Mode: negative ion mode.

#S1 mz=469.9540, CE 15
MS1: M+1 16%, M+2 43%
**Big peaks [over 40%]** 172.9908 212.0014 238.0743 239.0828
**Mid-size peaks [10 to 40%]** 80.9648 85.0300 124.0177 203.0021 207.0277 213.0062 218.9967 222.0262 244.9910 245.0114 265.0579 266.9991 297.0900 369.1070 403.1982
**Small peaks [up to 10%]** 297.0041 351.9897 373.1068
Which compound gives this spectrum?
No confident match or formula. Observed at 2.3 min.

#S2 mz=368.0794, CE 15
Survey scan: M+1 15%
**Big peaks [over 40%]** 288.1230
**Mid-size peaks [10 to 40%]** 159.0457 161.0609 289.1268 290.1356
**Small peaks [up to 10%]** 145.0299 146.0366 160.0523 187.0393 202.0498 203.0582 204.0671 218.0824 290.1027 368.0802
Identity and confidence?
Neutral losses: SO3 to 288.1230. Ranked ion formulas (unconfirmed): C16H18NO7S- (83% of fragment height). Observed at 2.6 min.

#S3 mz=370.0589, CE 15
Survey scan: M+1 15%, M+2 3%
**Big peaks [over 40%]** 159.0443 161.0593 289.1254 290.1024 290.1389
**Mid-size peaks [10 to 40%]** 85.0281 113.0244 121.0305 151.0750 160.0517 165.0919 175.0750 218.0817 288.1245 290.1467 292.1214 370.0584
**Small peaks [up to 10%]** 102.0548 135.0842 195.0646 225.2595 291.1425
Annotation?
Neutral losses: SO3 to 290.1024. Observed at 2.6 min.

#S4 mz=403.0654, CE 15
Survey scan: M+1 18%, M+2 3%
**Big peaks [over 40%]** 227.0347 [C13H7O4-]
**Mid-size peaks [10 to 40%]** 228.0379
**Small peaks [up to 10%]** 113.0247 159.0456 171.0457 183.0427 199.0393
Identity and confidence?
Ion C19H15O10-, likely [M-H]- of C19H16O10; structure open. Observed at 2.7 min.
Chance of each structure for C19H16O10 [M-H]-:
- Euxanthic acid, O=C(O)C1OC(Oc2ccc3oc4cccc(O)c4c(=O)c3c2)C(O)C(O)C1O (0.09)
- O=C(O)C1OC(Oc2ccc3c(c2)oc(=O)c2ccc(O)cc23)C(O)C(O)C1O (0.06)
- O=C(O)C1OC(Oc2ccc3c(=O)oc4cc(O)ccc4c3c2)C(O)C(O)C1O (0.05)
- O=C(O)C1OC(Oc2ccc3c(c2)oc(=O)c2cc(O)ccc23)C(O)C(O)C1O (0.04)
- something else (0.76)

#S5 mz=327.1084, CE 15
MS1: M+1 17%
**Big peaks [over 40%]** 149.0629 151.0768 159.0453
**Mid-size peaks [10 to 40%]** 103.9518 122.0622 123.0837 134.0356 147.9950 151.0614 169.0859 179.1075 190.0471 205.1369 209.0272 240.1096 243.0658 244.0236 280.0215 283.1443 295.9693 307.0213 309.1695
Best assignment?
Tentative composition C15H19O8-. Some main peaks are unassigned, so the spectrum may be mixed. Observed at 3.5 min.

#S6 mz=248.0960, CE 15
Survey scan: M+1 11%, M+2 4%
**Big peaks [over 40%]** 248.0963 [precursor]
**Mid-size peaks [10 to 40%]** 106.9820 [C2H3O3S-] 124.0065 [C2H6NO3S-]
**Small peaks [up to 10%]** 79.9567 80.9643 [HO3S-] 81.9249 93.0333 [C6H5O-] 108.0481 [C3H10NOS-] 120.1220 121.0294 [C7H5O2-] 122.0324 123.0813 [C8H11O-] 148.9881 164.0682 170.9468 178.7924 187.8787 198.9303 200.9843 201.8667 210.7884 233.2252
What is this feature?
Tentative composition C10H18NO4S-. Observed at 3.6 min.

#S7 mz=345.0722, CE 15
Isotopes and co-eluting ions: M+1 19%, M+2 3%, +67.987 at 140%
**Big peaks [over 40%]** 179.0621 [C12H7N2-] 195.0565 [C12H7N2O-] 210.0563 [C13H8NO2-] 212.0714 [C13H10NO2-]
**Mid-size peaks [10 to 40%]** 165.0463 167.0617 [C11H7N2-] 182.0486 184.0770 [C12H10NO-] 185.0814 194.0613 [C13H8NO-] 196.0642 197.0714 [C12H9N2O-] 207.0562 [C13H7N2O-] 208.0424 208.0641 211.0591 223.0497 [C13H7N2O2-] 224.0572 [C10H10NO5- (piece *c1c(C(=O)OC)c(C)nc(CO)c1C(=O)O)] 225.0665 [C13H9N2O2-] 235.0512 236.0568 [C11H10NO5-] 252.0533 [C11H10NO6- (C5H3NO lost)]
Identity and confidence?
Likely COC(=O)c1c(C)nc(CO)c(C(=O)O)c1-c1ccccc1[N+](=O)[O-] (C16H14N2O7, [M-H]-). Observed at 3.6 min.

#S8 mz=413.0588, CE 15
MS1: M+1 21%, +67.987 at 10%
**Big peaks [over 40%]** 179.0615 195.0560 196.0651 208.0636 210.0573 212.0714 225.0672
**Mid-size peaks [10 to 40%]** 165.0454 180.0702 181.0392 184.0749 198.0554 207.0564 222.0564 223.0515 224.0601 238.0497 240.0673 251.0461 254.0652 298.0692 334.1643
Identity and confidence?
Ranked ion formulas (unconfirmed): C12H18N2O12P- (96% of fragment height). Observed at 3.7 min.

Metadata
Acquired on: Waters SYNAPT G2-S
